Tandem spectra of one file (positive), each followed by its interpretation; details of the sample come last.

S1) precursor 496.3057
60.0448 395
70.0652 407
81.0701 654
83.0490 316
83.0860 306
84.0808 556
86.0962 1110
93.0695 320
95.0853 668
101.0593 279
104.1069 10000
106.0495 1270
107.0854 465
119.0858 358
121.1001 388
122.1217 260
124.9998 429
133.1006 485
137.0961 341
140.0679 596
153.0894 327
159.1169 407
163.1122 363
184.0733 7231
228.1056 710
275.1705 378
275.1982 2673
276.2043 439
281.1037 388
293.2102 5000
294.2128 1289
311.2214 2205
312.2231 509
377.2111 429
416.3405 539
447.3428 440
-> Fragments with one fitting formula: 106.0495 C3H8NO3+, 104.1069 C5H14NO+, 95.0853 C7H11+, 86.0962 C5H12N+, 84.0808 C5H10N+, 81.0701 C6H9+. Elutes at 207 s.

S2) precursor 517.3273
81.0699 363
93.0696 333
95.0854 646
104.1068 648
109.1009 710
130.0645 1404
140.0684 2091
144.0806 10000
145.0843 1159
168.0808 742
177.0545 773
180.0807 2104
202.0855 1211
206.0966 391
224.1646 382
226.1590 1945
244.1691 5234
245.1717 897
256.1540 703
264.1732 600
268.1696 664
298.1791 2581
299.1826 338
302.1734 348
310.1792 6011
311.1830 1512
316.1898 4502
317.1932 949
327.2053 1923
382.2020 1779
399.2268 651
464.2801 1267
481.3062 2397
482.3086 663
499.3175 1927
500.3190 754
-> Mass differences fit H2O to 499.3175, 2 H2O to 481.3062. Fragments with one fitting formula: 144.0806 C10H10N+, 130.0645 C9H8N+, 109.1009 C8H13+, 104.1068 C5H14NO+, 95.0854 C7H11+. Elutes at 220 s.

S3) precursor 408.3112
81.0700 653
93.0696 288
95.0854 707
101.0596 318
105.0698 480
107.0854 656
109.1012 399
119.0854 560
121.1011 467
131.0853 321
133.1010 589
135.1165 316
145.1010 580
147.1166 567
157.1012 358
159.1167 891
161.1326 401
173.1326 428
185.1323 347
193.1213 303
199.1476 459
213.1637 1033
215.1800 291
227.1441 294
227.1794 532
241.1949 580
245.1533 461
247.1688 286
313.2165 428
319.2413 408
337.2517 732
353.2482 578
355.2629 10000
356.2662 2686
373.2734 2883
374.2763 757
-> [M+NH4]+ of C24H38O4; a weak lead is 7alpha-hydroxy-3-oxo-5beta-cholan-24-oate, CC(CCC(=O)O)C1CCC2C3C(O)CC4CC(=O)CCC4(C)C3CCC12C or something close to it. Likely class: Steroids and steroid derivatives. Confidence 0.68. Elutes at 233 s.
Peaks: 81.0700: C6H9+ | 95.0854: C7H11+ | 105.0698: C8H9+ | 107.0854: C8H11+ | 119.0854: C9H11+ | 121.1011: C9H13+ | 133.1010: C10H13+ | 145.1010: C11H13+ | 147.1166: C11H15+ | 159.1167: C12H15+ | 161.1326: C12H17+ | 173.1326: C13H17+ | 199.1476: C15H19+ | 213.1637: C16H21+ (loss of C8H21NO4) | 313.2165: C21H29O2+ (loss of C3H13NO2) | 319.2413: C24H31+ (loss of H11NO4) | 337.2517: C24H33O+ (loss of H9NO3) | 355.2629: C24H35O2+ (loss of 2 H2O + NH3) | 373.2734: C24H37O3+ (loss of H2O + NH3)
Ranked candidates for C24H38O4 [M+NH4]+: Apocholic acid, CC(CCC(=O)O)C1CCC2=C3CCC4CC(O)CCC4(C)C3CC(O)C21C, p=30% | 7alpha-hydroxy-3-oxo-5beta-cholan-24-oate, CC(CCC(=O)O)C1CCC2C3C(O)CC4CC(=O)CCC4(C)C3CCC12C, p=12% | other, p=58%

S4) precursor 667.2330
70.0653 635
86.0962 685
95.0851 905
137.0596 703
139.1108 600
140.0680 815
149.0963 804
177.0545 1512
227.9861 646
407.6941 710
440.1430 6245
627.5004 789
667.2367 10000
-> Fragments with one fitting formula: 149.0963 C10H13O+, 95.0851 C7H11+, 86.0962 C5H12N+, 70.0653 C4H8N+. Ranked ion formulas (unconfirmed): C30H39N2O15+, score 0.08. Elutes at 211 s.

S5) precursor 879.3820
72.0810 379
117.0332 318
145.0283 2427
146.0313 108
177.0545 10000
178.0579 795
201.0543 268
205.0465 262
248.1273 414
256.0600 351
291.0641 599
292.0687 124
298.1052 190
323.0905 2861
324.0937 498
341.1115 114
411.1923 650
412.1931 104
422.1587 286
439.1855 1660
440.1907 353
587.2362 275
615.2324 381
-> Ion formula probably C48H55N4O12+. This scan alone may not settle the call. Confidence 0.70. Elutes at 211 s.
Peaks: 145.0283: C9H5O2+ | 177.0545: C10H9O3+ | 248.1273: C14H18NO3+ | 291.0641: C18H11O4+ | 411.1923: C23H27N2O5+ | 439.1855: C24H27N2O6+

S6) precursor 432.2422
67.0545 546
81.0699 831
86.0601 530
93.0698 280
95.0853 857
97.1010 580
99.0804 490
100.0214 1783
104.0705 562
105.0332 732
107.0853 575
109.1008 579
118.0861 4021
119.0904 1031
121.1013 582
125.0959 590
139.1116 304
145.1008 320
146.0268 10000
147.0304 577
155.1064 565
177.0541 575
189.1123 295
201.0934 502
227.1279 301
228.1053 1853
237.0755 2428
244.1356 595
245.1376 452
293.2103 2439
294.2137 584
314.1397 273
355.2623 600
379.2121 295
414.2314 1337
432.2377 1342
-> Ion formula probably C21H38NO6S+. This scan alone may not settle the call. Confidence 0.73. Elutes at 226 s.
Peaks: 67.0545: C5H7+ | 81.0699: C6H9+ | 86.0601: C4H8NO+ | 95.0853: C7H11+ | 97.1010: C7H13+ | 99.0804: C6H11O+ | 100.0214: C4H6NS+ | 104.0705: C4H10NO2+ | 105.0332: C7H5O+ | 107.0853: C8H11+ | 109.1008: C8H13+ | 118.0861: C5H12NO2+ | 121.1013: C9H13+ | 125.0959: C8H13O+ | 146.0268: C5H8NO2S+ | 155.1064: C9H15O2+ | 177.0541: C10H9O3+ | 201.0934: C10H17O2S+ | 228.1053: C11H18NO2S+ | 237.0755: C12H13O5+ (loss of C9H25NOS) | 244.1356: C12H22NO2S+ (loss of C9H16O4) | 245.1376: C12H21O5+ (loss of C9H17NOS) | 293.2103: C18H29O3+ (loss of C3H9NO3S) | 414.2314: C21H36NO5S+ (loss of H2O) | 432.2377: C21H38NO6S+ precursor

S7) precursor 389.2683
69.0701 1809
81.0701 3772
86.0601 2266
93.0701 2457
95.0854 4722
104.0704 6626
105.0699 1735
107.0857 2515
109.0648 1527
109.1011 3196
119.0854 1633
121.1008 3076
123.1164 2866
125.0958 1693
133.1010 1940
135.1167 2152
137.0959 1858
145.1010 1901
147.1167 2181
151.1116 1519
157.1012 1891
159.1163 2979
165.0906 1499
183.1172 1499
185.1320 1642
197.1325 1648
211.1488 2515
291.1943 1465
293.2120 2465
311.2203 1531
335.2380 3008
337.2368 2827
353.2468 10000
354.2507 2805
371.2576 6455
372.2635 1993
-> Ion formula probably C24H37O4+. Likely class: Steroids and steroid derivatives. Confidence 0.76. Elutes at 203 s.
Peaks: 69.0701: C5H9+ | 81.0701: C6H9+ | 93.0701: C7H9+ | 95.0854: C7H11+ | 105.0699: C8H9+ | 107.0857: C8H11+ | 109.0648: C7H9O+ | 109.1011: C8H13+ | 119.0854: C9H11+ | 121.1008: C9H13+ | 123.1164: C9H15+ | 125.0958: C8H13O+ | 133.1010: C10H13+ | 135.1167: C10H15+ | 137.0959: C9H13O+ | 145.1010: C11H13+ | 147.1167: C11H15+ | 151.1116: C10H15O+ | 157.1012: C12H13+ | 159.1163: C12H15+ | 165.0906: C10H13O2+ | 183.1172: C14H15+ | 185.1320: C14H17+ | 197.1325: C15H17+ (loss of C9H20O4) | 211.1488: C16H19+ (loss of C8H18O4) | 291.1943: C18H27O3+ (loss of C6H10O) | 293.2120: C18H29O3+ (loss of C6H8O) | 311.2203: C18H31O4+ (loss of C6H6) | 335.2380: C24H31O+ (loss of 3 H2O) | 337.2368: C20H33O4+ (loss of C4H4) | 353.2468: C24H33O2+ (loss of 2 H2O) | 371.2576: C24H35O3+ (loss of H2O)

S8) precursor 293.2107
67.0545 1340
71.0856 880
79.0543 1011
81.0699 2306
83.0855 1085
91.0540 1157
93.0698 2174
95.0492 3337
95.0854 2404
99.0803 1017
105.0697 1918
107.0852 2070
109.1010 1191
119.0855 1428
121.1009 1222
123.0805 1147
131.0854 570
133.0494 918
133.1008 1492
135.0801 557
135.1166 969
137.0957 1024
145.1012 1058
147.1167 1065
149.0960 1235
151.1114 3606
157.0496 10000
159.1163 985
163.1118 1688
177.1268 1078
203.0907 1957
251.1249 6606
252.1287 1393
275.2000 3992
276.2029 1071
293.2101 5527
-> The ion is C18H29O3+. Confidence 1.00. Elutes at 208 s.
Peaks: 67.0545: C5H7+ | 71.0856: C5H11+ | 79.0543: C6H7+ | 81.0699: C6H9+ | 83.0855: C6H11+ | 91.0540: C7H7+ | 93.0698: C7H9+ | 95.0492: C6H7O+ (loss of C12H22O2) | 95.0854: C7H11+ (loss of C11H18O3) | 99.0803: C6H11O+ (loss of C12H18O2) | 105.0697: C8H9+ (loss of C10H20O3) | 107.0852: C8H11+ (loss of C10H18O3) | 109.1010: C8H13+ (loss of C10H16O3) | 119.0855: C9H11+ (loss of C9H18O3) | 121.1009: C9H13+ (loss of C9H16O3) | 123.0805: C8H11O+ (loss of C10H18O2) | 131.0854: C10H11+ (loss of C8H18O3) | 133.1008: C10H13+ (loss of C8H16O3) | 135.0801: C9H11O+ (loss of C9H18O2) | 135.1166: C10H15+ (loss of C8H14O3) | 137.0957: C9H13O+ (loss of C9H16O2) | 145.1012: C11H13+ (loss of C7H16O3) | 147.1167: C11H15+ (loss of C7H14O3) | 149.0960: C10H13O+ (loss of C8H16O2) | 151.1114: C10H15O+ (loss of C8H14O2) | 159.1163: C12H15+ (loss of C6H14O3) | 163.1118: C11H15O+ (loss of C7H14O2) | 177.1268: C12H17O+ (loss of C6H12O2) | 275.2000: C18H27O2+ (loss of H2O) | 293.2101: C18H29O3+ precursor

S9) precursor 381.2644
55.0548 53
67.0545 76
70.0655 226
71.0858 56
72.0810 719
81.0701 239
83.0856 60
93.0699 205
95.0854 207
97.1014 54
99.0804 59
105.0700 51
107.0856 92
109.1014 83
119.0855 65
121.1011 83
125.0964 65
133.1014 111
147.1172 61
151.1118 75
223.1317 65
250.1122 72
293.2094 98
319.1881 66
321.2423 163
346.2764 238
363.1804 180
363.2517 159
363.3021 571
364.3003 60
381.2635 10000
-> Mass differences fit C2H4O2 to 321.2423. Fragments with one fitting formula: 147.1172 C11H15+, 133.1014 C10H13+, 125.0964 C8H13O+, 121.1011 C9H13+, 119.0855 C9H11+, 109.1014 C8H13+, 107.0856 C8H11+, 105.0700 C8H9+, 97.1014 C7H13+, 95.0854 C7H11+, 93.0699 C7H9+, 83.0856 C6H11+, 81.0701 C6H9+, 72.0810 C4H10N+, 71.0858 C5H11+, 70.0655 C4H8N+, 67.0545 C5H7+, 55.0548 C4H7+. Elutes at 220 s.

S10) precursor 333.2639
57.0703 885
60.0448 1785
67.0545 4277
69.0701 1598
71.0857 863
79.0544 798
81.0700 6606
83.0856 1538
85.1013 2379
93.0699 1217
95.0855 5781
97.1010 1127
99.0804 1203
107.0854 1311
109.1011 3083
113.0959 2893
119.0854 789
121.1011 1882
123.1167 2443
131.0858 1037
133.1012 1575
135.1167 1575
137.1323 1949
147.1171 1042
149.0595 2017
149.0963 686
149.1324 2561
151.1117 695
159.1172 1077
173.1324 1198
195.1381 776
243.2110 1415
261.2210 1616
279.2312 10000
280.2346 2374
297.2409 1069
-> [M+H]+ of C18H36O5; a weak lead is 9,10,11-trihydroxyoctadecanoic acid, CCCCCCCC(O)C(O)C(O)CCCCCCCC(=O)O or something close to it. This scan alone may not settle the call. Confidence 0.58. Elutes at 237 s.
Peaks: 57.0703: C4H9+ | 67.0545: C5H7+ | 69.0701: C5H9+ | 71.0857: C5H11+ | 79.0544: C6H7+ | 81.0700: C6H9+ | 83.0856: C6H11+ | 85.1013: C6H13+ | 93.0699: C7H9+ | 95.0855: C7H11+ | 97.1010: C7H13+ | 99.0804: C6H11O+ | 107.0854: C8H11+ | 109.1011: C8H13+ | 113.0959: C7H13O+ | 119.0854: C9H11+ | 121.1011: C9H13+ | 123.1167: C9H15+ | 131.0858: C10H11+ | 133.1012: C10H13+ | 135.1167: C10H15+ (loss of C8H22O5) | 137.1323: C10H17+ (loss of C8H20O5) | 147.1171: C11H15+ (loss of C7H22O5) | 149.0963: C10H13O+ (loss of C8H24O4) | 149.1324: C11H17+ (loss of C7H20O5) | 151.1117: C10H15O+ (loss of C8H22O4) | 159.1172: C12H15+ (loss of C6H22O5) | 173.1324: C13H17+ (loss of C5H20O5) | 243.2110: C18H27+ (loss of H10O5) | 261.2210: C18H29O+ (loss of H8O4) | 279.2312: C18H31O2+ (loss of 3 H2O) | 297.2409: C18H33O3+ (loss of 2 H2O)
Ranked candidates for C18H36O5 [M+H]+: 9,10,11-trihydroxyoctadecanoic acid, CCCCCCCC(O)C(O)C(O)CCCCCCCC(=O)O, p=10% | Isophloionolic acid, O=C(O)CCCCCCCC(O)C(O)CCCCCCCCO, p=4% | other, p=86%

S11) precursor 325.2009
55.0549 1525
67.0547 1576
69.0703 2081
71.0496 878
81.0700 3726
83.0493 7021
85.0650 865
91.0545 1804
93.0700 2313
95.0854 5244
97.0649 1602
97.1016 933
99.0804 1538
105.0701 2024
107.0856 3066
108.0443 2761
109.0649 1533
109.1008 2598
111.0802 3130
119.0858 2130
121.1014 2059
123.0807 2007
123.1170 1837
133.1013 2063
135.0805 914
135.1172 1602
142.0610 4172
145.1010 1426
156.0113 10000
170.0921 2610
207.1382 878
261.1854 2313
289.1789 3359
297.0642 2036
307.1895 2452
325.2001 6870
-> Ion formula probably C18H29O5+. This scan alone may not settle the call. Confidence 0.75. Elutes at 208 s.
Peaks: 55.0549: C4H7+ | 67.0547: C5H7+ | 69.0703: C5H9+ | 71.0496: C4H7O+ | 81.0700: C6H9+ | 83.0493: C5H7O+ | 85.0650: C5H9O+ | 91.0545: C7H7+ | 93.0700: C7H9+ | 95.0854: C7H11+ | 97.0649: C6H9O+ | 97.1016: C7H13+ | 99.0804: C6H11O+ | 105.0701: C8H9+ | 107.0856: C8H11+ | 109.0649: C7H9O+ | 109.1008: C8H13+ | 111.0802: C7H11O+ | 119.0858: C9H11+ | 121.1014: C9H13+ | 123.0807: C8H11O+ | 123.1170: C9H15+ | 133.1013: C10H13+ (loss of C8H16O5) | 135.0805: C9H11O+ (loss of C9H18O4) | 135.1172: C10H15+ (loss of C8H14O5) | 145.1010: C11H13+ (loss of C7H16O5) | 207.1382: C13H19O2+ (loss of C5H10O3) | 261.1854: C17H25O2+ (loss of CH2O2 + H2O) | 289.1789: C18H25O3+ (loss of 2 H2O) | 307.1895: C18H27O4+ (loss of H2O) | 325.2001: C18H29O5+ precursor

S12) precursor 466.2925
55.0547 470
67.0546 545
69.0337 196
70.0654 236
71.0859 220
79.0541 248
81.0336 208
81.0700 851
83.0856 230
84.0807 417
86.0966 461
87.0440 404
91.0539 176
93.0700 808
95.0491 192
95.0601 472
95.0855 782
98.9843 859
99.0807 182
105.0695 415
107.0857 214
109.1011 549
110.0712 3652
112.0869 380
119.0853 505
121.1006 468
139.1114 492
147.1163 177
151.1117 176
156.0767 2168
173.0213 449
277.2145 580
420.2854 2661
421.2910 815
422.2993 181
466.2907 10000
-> Ion formula probably C24H40N3O6+. Confidence 0.64. Elutes at 196 s.
Peaks: 55.0547: C4H7+ | 67.0546: C5H7+ | 69.0337: C4H5O+ | 70.0654: C4H8N+ | 71.0859: C5H11+ | 79.0541: C6H7+ | 81.0336: C5H5O+ | 81.0700: C6H9+ | 83.0856: C6H11+ | 84.0807: C5H10N+ | 86.0966: C5H12N+ | 87.0440: C4H7O2+ | 91.0539: C7H7+ | 93.0700: C7H9+ | 95.0491: C6H7O+ | 95.0601: C5H7N2+ | 95.0855: C7H11+ | 99.0807: C6H11O+ | 105.0695: C8H9+ | 107.0857: C8H11+ | 109.1011: C8H13+ | 110.0712: C5H8N3+ | 112.0869: C5H10N3+ | 119.0853: C9H11+ | 121.1006: C9H13+ | 139.1114: C9H15O+ | 147.1163: C11H15+ | 151.1117: C10H15O+ | 156.0767: C6H10N3O2+ | 420.2854: C23H38N3O4+ (loss of CH2O2) | 422.2993: C23H40N3O4+ (loss of CO2) | 466.2907: C24H40N3O6+ precursor

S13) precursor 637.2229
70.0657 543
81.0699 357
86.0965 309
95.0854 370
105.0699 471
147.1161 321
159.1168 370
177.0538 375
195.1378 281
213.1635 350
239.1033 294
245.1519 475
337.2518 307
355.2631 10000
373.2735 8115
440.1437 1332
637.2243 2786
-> Ion formula probably C32H38NaO12+. This scan alone may not settle the call. Confidence 0.67. Elutes at 214 s.
Peaks: 105.0699: C8H9+ | 355.2631: C24H35O2+ | 637.2243: C32H38NaO12+ precursor
Ranked candidates for C32H38O12 [M+Na]+: buddlenol C, COc1cc(C(O)C(CO)Oc2c(OC)cc(C3OCC4C(c5cc(OC)c(O)c(OC)c5)OCC34)cc2OC)ccc1O, p=21% | other, p=79%

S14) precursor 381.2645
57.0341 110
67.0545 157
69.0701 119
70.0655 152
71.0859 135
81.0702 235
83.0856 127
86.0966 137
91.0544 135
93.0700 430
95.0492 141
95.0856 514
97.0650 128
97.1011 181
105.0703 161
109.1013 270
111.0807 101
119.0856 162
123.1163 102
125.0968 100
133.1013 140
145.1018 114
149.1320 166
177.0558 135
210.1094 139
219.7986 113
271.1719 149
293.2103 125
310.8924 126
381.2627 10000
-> Fragments with one fitting formula: 149.1320 C11H17+, 145.1018 C11H13+, 133.1013 C10H13+, 125.0968 C8H13O+, 123.1163 C9H15+, 119.0856 C9H11+, 111.0807 C7H11O+, 109.1013 C8H13+, 105.0703 C8H9+, 97.1011 C7H13+, 97.0650 C6H9O+, 95.0856 C7H11+, 93.0700 C7H9+, 91.0544 C7H7+, 86.0966 C5H12N+, 83.0856 C6H11+, 81.0702 C6H9+, 71.0859 C5H11+, 70.0655 C4H8N+, 69.0701 C5H9+, 67.0545 C5H7+, 57.0341 C3H5O+. Ranked ion formulas (unconfirmed): C23H33N4O+, score 0.10. Elutes at 198 s.

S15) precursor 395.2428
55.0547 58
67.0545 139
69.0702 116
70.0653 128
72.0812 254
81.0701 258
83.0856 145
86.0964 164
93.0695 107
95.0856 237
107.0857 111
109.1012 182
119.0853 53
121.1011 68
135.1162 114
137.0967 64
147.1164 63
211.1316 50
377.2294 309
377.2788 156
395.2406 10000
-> Fragments with one fitting formula: 147.1164 C11H15+, 137.0967 C9H13O+, 135.1162 C10H15+, 121.1011 C9H13+, 119.0853 C9H11+, 109.1012 C8H13+, 107.0857 C8H11+, 95.0856 C7H11+, 93.0695 C7H9+, 86.0964 C5H12N+, 83.0856 C6H11+, 81.0701 C6H9+, 72.0812 C4H10N+, 70.0653 C4H8N+, 69.0702 C5H9+, 67.0545 C5H7+, 55.0547 C4H7+. Elutes at 201 s.

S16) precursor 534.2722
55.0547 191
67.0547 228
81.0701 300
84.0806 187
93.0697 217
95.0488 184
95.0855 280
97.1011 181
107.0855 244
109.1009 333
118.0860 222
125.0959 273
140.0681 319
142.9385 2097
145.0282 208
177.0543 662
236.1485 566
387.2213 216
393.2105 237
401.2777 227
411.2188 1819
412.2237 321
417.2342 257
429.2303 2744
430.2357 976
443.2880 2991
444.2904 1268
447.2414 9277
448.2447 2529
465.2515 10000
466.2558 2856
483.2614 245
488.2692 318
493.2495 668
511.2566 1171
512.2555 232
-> Ranked ion formulas (unconfirmed): C25H44NO9S+, score 0.34. Elutes at 234 s.

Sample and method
Organism: Mus musculus
Acquired on: Q Exactive
Preparation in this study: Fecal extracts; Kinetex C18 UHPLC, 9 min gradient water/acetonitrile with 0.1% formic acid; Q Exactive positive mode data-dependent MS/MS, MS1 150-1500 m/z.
Material: feces
Strain: C57BL/6N
Method: C18 UHPLC, Q Exactive, positive mode
Study: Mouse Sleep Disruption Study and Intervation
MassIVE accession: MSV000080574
